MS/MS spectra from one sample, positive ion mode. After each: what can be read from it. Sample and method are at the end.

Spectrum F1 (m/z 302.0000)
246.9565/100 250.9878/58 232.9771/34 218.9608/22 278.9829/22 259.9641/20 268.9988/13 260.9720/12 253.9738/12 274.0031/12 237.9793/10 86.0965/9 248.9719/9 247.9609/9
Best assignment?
Likely inorganic or metal-containing ion. (p = 0.80). Eluted at 1.2 min.

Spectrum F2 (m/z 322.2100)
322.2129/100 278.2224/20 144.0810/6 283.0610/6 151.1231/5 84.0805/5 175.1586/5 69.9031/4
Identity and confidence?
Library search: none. No confident formula. Fragments with one fitting formula: 151.1231 C9H15N2+, 84.0805 C5H10N+. Eluted at 1.4 min.

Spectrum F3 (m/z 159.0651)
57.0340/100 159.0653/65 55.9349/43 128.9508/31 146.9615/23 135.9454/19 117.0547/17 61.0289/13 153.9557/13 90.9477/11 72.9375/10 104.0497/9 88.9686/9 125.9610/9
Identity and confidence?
Ion formula probably C7H11O4+. Eluted at 1.2 min.

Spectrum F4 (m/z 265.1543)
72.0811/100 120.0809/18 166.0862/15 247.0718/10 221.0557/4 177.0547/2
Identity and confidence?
[M+H]+ of C14H20N2O3; probably Valylphenylalanine, CC(C)C(N)C(=O)NC(Cc1ccccc1)C(=O)O or a near isomer. Likely class: Carboxylic acids and derivatives. (p = 0.76). Eluted at 1.5 min.
Candidates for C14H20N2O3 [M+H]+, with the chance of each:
- 0.76 Valylphenylalanine, CC(C)C(N)C(=O)NC(Cc1ccccc1)C(=O)O
- 0.24 none of these

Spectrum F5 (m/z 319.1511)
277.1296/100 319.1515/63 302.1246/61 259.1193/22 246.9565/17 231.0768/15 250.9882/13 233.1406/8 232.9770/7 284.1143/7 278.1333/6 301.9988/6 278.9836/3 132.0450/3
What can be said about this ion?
Ion formula probably C14H19N6O3+. (p = 0.77). Eluted at 1.3 min.

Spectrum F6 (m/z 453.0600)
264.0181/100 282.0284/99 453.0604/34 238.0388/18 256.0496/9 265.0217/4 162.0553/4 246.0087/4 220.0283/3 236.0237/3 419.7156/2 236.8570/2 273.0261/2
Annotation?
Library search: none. Ranked ion formulas (unconfirmed): C18H17N2O10S+ (83% of fragment height). Eluted at 1.2 min.

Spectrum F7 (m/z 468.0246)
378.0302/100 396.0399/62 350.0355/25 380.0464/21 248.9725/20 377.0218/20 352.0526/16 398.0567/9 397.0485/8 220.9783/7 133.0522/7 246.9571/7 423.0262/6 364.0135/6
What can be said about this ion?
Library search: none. No confident formula. Eluted at 1.2 min.

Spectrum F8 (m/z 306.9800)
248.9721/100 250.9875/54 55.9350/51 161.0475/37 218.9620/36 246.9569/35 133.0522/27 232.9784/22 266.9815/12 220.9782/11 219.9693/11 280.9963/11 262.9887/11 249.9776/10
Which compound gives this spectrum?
Likely iron adduct ion: FeC14H7N2O3+. (p = 0.79). Eluted at 1.2 min.

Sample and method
Source: Mus musculus
Mass spectrometer: Q Exactive
Material: esophagus
Method: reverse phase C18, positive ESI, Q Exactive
Extract: methanol-water (1:1)
Data set: ABX 3D Mouse Plates 1-16
